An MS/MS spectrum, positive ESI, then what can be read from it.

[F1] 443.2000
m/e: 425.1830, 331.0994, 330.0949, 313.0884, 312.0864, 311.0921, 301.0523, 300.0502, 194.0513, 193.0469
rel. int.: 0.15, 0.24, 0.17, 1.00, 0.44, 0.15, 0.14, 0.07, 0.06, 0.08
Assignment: Ion formula probably C24H31N2O4S+. Confidence 0.58. RT = 5.4 min

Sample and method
Organism or sample type: Pseudomonas
Acquired on: Q Exactive
Fraction: 12
Title: Fractions Pseudomonas
